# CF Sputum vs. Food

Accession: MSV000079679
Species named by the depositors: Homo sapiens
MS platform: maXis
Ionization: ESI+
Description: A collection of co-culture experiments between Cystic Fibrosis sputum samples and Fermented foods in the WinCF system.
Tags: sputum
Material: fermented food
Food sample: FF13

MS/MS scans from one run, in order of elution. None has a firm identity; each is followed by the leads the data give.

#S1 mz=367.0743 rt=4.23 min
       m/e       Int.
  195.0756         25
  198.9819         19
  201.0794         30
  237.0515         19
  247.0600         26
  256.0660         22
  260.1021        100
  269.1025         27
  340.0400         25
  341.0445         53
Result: No confident match or formula.

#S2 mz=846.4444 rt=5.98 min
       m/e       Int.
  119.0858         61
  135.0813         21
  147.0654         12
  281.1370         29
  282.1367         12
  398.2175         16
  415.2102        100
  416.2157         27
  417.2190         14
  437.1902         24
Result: Small ions: 135.0813 C9H11O+, 119.0858 C9H11+.

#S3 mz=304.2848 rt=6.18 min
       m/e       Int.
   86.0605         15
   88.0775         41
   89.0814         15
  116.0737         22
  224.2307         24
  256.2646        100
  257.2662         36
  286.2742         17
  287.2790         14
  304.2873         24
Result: Neutral losses: H2O to 286.2742. Fragment formulas: 286.2742 C17H36NO2+, 256.2646 C16H34NO+. Tentative composition C17H38NO3+. Some main peaks are unassigned, so the spectrum may be mixed.

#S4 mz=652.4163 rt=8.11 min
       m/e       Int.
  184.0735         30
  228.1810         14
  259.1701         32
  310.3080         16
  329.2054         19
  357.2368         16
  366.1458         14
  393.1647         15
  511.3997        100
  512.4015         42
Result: Neutral losses: C2H8NO4P to 511.3997.

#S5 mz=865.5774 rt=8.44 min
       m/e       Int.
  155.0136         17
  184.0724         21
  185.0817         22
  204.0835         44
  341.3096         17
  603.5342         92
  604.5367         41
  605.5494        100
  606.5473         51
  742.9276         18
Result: No annotation.

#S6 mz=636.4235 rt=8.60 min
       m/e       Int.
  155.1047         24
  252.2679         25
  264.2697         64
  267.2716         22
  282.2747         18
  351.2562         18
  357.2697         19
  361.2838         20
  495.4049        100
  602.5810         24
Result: Neutral losses: C2H8NO4P to 495.4049. Tentative composition C32H63NO9P+.

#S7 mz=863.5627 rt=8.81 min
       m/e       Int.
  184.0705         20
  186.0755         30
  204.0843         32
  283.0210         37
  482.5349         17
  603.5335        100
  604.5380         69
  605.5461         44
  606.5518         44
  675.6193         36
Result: Peaks explained: 603.5335 C39H71O4+, 283.0210 C8H12O9P+. Likely formula C45H83O13P ([M+H]+, ion C45H84O13P+). Class: Glycerophospholipids. Confidence 0.74.

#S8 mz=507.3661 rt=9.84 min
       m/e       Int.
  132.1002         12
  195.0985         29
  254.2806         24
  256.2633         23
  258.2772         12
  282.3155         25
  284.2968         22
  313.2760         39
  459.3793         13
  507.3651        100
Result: Tentative composition C28H52NaO6+. The call may need more than this one scan.

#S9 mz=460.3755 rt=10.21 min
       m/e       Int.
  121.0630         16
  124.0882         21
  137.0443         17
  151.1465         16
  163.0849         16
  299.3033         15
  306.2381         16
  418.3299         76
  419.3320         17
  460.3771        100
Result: Neutral losses: C3H6 to 418.3299.

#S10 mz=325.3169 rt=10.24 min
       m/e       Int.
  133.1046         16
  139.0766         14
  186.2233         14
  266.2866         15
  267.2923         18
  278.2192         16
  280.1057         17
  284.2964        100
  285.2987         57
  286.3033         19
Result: No annotation.

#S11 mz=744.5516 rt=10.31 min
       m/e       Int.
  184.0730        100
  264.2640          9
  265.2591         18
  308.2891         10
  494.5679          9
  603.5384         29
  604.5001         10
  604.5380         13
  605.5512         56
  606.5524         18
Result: Fragment formulas: 605.5512 C39H73O4+, 603.5384 C39H71O4+, 494.5679 C34H72N+. Tentative composition C41H79NO8P+. Confidence 0.81.

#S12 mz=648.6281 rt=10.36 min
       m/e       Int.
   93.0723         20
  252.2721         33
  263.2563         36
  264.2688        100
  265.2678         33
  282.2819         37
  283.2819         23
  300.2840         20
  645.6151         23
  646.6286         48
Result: Likely formula C42H81NO3 ([M+H]+, ion C42H82NO3+). Some main peaks are unassigned, so the spectrum may be mixed.

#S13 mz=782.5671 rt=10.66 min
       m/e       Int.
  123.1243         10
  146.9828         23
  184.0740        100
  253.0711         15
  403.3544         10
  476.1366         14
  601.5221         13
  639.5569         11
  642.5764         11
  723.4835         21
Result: Assigned ions: 601.5221 C39H69O4+, 403.3544 C25H48NaO2+, 146.9828 C2H5NaO4P+. Tentative composition C42H82NNaO8P+. Class: Glycerophospholipids. Confidence 0.66.

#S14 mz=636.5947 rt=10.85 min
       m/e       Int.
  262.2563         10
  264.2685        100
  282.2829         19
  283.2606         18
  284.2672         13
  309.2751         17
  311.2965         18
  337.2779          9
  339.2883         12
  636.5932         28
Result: Formula candidates: C40H78NO4+ (score 0.17, explains 29%).

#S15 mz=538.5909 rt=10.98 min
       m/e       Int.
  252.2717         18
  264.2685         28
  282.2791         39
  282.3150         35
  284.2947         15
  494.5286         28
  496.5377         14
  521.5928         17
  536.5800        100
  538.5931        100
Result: Formula candidates: C36H76NO+ (score 0.59, explains 48%). If right, neutral C36H75NO, [M+H]+. If C36H76NO+: fragment formulas: 494.5286 C33H68NO+, 284.2947 C18H38NO+, 282.3150 C19H40N+.

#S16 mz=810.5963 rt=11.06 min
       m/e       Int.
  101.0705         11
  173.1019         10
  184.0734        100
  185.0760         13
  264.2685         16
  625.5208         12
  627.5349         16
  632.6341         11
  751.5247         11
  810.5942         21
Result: Neutral losses: C3H9N to 751.5247. Small ions: 101.0705 C4H9N2O+.

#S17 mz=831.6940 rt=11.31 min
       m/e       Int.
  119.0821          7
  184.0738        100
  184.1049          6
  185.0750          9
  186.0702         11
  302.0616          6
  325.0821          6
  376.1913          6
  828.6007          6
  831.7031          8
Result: A weak lead: SM 42:1;O3, C47H95N2O7P, [M+H]+. Confidence 0.57.

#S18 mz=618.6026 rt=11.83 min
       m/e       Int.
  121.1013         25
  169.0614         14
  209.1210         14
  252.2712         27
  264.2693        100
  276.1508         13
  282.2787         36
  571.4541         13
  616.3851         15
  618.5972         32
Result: Small ions: 121.1013 C9H13+.

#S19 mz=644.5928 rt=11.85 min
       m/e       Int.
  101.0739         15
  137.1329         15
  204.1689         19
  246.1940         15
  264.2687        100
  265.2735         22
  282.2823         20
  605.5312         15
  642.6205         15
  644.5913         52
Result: Small ions: 137.1329 C10H17+.

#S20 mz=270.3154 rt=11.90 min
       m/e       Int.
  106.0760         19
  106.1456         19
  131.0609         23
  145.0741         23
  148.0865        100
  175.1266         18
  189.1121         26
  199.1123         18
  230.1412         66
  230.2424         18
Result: Tentative composition C18H40N+. Some main peaks are unassigned, so the spectrum may be mixed.

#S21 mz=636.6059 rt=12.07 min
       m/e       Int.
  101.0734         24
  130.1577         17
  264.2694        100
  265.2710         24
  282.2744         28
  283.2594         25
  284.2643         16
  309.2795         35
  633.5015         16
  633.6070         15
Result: Not annotated.

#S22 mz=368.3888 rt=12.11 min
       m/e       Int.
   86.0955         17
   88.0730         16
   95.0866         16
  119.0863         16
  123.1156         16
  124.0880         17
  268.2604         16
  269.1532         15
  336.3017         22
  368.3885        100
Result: Tentative composition C24H50NO+. Some main peaks are unassigned, so the spectrum may be mixed.

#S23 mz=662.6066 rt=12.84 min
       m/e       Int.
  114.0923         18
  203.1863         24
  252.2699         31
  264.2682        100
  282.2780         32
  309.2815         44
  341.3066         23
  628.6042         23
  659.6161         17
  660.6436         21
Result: Tentative composition C42H80NO4+.

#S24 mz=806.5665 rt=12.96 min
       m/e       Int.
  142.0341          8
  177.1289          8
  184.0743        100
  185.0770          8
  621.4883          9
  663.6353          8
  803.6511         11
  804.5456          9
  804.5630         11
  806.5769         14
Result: Probably PC 38:6, C46H80NO8P, as [M+H]+. Confidence 0.74.

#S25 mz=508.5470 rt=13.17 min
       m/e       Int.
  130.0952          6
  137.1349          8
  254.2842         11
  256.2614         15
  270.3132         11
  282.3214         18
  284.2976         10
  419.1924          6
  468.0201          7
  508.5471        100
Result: Tentative composition C34H70NO+. This scan alone may not settle the call.

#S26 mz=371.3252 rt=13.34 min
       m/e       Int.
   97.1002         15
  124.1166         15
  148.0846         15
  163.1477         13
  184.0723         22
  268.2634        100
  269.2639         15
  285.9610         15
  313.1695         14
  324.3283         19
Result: Small ions: 163.1477 C12H19+.
